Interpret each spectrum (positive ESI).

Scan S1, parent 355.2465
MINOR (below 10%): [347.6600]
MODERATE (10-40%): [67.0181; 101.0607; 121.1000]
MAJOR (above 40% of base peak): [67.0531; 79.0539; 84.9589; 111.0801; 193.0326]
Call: By mass alone: 111.0801 C7H11O+, 79.0539 C6H7+, 67.0181 C4H3O+. No formula scored well. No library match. RT 7.6 min.

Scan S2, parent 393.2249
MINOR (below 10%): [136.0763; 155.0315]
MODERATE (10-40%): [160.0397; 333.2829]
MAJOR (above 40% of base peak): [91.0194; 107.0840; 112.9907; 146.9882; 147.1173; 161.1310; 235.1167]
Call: Best ion formula, uncertain: C20H34NaO6+. A better scan would help confirm this. RT 7.5 min.

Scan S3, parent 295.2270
MODERATE (10-40%): [55.0178 [C3H3O+]; 56.9649; 57.0681; 61.0126; 69.0690 [C5H9+]; 79.0542 [C6H7+]; 81.0680; 94.0398; 111.0777; 143.0835; 156.0890; 189.0589; 198.0240; 199.1192]
MAJOR (above 40% of base peak): [55.0536 [C4H7+]; 67.0539 [C5H7+]; 83.0840; 97.1008 [C7H13+]; 109.1011 [C8H13+]; 121.0637 [C8H9O+]; 133.0994; 137.0589 [C8H9O2+]]
Call: C18H31O3+; most likely C18H30O3 as [M+H]+. No structure assigned. (p = 0.78). RT 7.6 min.

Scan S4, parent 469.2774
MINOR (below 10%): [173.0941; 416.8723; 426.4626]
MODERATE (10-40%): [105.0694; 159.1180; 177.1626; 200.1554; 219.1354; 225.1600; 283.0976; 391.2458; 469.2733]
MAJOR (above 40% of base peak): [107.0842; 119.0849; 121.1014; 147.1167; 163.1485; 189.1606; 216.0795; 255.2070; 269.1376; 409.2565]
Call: Neutral losses: C2H4O2 to 409.2565. By mass alone: 163.1485 C12H19+, 147.1167 C11H15+, 121.1014 C9H13+, 119.0849 C9H11+, 105.0694 C8H9+. No formula scored well. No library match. RT 7.4 min.

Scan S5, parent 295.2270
MINOR (below 10%): [56.0286; 83.0859 [C6H11+]]
MODERATE (10-40%): [57.0691 [C4H9+]; 77.0386 [C6H5+]; 83.0464; 94.0730]
MAJOR (above 40% of base peak): [55.0536 [C4H7+]; 67.0535 [C5H7+]; 81.0708 [C6H9+]; 91.0530; 117.0686; 123.0817]
Call: The ion is C18H31O3+. (p = 0.97). RT 7.5 min.

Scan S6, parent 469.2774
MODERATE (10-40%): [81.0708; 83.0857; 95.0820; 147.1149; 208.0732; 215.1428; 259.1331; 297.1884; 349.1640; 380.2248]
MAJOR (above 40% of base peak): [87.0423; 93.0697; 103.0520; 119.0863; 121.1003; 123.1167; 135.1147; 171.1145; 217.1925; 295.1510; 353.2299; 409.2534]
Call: By mass alone: 123.1167 C9H15+, 93.0697 C7H9+, 83.0857 C6H11+. No formula scored well. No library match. RT 7.5 min.

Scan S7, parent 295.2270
MINOR (below 10%): [105.0906 [C5H13O2+]; 129.0650; 135.0413]
MODERATE (10-40%): [59.0474; 93.0697 [C7H9+]; 122.0376; 171.0793]
MAJOR (above 40% of base peak): [55.0179 [C3H3O+]; 55.0542 [C4H7+]; 71.0851 [C5H11+]; 77.0384 [C6H5+]; 79.0542 [C6H7+]; 81.0314; 81.0694 [C6H9+]; 95.0485 [C6H7O+]; 105.0695 [C8H9+]; 133.1026]
Call: The ion is C18H31O3+. (p = 0.99). RT 7.4 min.

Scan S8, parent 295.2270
MINOR (below 10%): [71.0487 [C4H7O+]; 78.0443; 81.0327 [C5H5O+]; 235.0989]
MODERATE (10-40%): [57.0704 [C4H9+]; 71.0838; 79.0550 [C6H7+]; 93.0680; 97.0640 [C6H9O+]; 97.1004 [C7H13+]; 105.0671; 121.1004 [C9H13+]; 137.0589 [C8H9O2+]; 139.0071; 148.9996]
MAJOR (above 40% of base peak): [53.0399; 55.0541 [C4H7+]; 67.0539 [C5H7+]; 81.0707 [C6H9+]; 95.0858 [C7H11+]; 99.0426; 151.1096]
Call: C18H31O3+; most likely C18H30O3 as [M+H]+. No structure assigned. (p = 0.77). RT 7.5 min.

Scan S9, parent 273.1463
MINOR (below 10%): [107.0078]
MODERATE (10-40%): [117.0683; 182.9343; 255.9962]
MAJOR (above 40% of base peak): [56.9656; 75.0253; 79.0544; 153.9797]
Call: Best ion formula, uncertain: C15H22NaO3+. A better scan would help confirm this. Much of the strong signal is not assigned to this ion. RT 7.6 min.

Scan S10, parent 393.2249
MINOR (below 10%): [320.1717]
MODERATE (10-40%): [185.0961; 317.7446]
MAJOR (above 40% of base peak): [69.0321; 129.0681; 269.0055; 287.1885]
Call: Best ion formula, uncertain: C20H34NaO6+. A better scan would help confirm this. Much of the strong signal is not assigned to this ion. RT 7.7 min.

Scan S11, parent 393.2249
MINOR (below 10%): [53.0385 [C4H5+]]
MODERATE (10-40%): [75.8906; 81.0671; 183.1178; 305.9675; 310.8395]
MAJOR (above 40% of base peak): [69.0704 [C5H9+]; 93.0679]
Call: Best ion formula, uncertain: C20H34NaO6+. (p = 0.66). RT 7.6 min.

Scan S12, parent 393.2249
MINOR (below 10%): [81.1140]
MODERATE (10-40%): [55.0530; 109.1012 [C8H13+]; 247.9095]
MAJOR (above 40% of base peak): [81.0698 [C6H9+]; 123.0424 [C5H8NaO2+]; 135.1177; 145.1003 [C11H13+]; 165.0743; 207.1174 [C16H15+]]
Call: Best ion formula, uncertain: C20H34NaO6+. (p = 0.71). RT 7.6 min.

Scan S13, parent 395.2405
MINOR (below 10%): [251.1271]
MODERATE (10-40%): [150.9863; 193.1246]
MAJOR (above 40% of base peak): [121.1013 [C9H13+]; 233.0750; 251.0921; 307.1901 [C18H27O4+ loss of C2H9NaO2]]
Call: Best ion formula, uncertain: C20H36NaO6+. (p = 0.50). RT 7.5 min.

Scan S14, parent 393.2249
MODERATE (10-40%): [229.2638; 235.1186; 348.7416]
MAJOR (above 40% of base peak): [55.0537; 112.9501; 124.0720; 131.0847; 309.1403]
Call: Best ion formula, uncertain: C20H34NaO6+. A better scan would help confirm this. RT 7.5 min.

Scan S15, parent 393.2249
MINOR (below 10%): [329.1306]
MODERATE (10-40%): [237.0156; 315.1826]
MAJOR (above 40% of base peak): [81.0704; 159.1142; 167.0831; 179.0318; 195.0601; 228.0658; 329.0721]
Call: Best ion formula, uncertain: C20H34NaO6+. RT 7.5 min.

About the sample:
Source: Austrobuxus carunculatus
Preparation in this study: Fruit extracted with ethyl acetate; Agilent 6540 Q-TOF LC-MS/MS, DDA, positive ionisation.
Sample metadata: material: fruit; method: Agilent 6540 Q-TOF, DDA, positive mode; extract: ethyl acetate
Project: Austrobuxus carunculatus submission
Tags: Plant, Austrobuxus, Natural Product, Picrodendraceae
